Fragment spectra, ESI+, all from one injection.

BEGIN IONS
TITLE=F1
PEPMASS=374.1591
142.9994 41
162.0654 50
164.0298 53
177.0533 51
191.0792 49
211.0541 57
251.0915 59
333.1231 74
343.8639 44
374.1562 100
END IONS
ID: Tentative composition C20H24NO6+. Retention time: 4.2 min.

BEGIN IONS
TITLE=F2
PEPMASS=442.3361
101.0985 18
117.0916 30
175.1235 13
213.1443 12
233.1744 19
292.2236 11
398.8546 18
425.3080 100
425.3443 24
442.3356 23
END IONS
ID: [M+NH4]+ of C21H44O8; a weak lead is PPG (7), CC(O)COC(C)COC(C)COC(C)COC(C)COC(C)COC(C)CO or something close to it. Class: Organooxygen compounds. A better scan would help confirm this. Retention time: 4.2 min.
Assigned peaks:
- 117.0916 = C6H13O2+
- 233.1744 = C12H25O4+
- 425.3080 = C21H45O8+
- 442.3356 = C21H48NO8+ (precursor)
Chance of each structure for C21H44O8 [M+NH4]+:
- PPG (7), CC(O)COC(C)COC(C)COC(C)COC(C)COC(C)COC(C)CO: 0.21
- OCCCOCCCOCCCOCCCOCCCOCCCOCCCO: 0.09
- CC(O)COCC(C)OCC(C)OCC(C)OCC(C)OCC(C)OCC(C)O: 0.04
- something else: 0.66

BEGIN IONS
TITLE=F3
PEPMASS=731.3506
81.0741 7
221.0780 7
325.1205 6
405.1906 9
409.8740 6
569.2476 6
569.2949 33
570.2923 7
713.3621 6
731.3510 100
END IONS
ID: Losses from the precursor: C6H10O5 to 569.2949. Retention time: 4.3 min.

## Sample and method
Sample origin: Citrus sinensis
MS platform: maXis 4G
This injection: material: leaf; extract: ethanol (100%)
Project: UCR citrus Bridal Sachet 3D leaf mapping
Tags: citrus, orange, HLB, greening, leaf
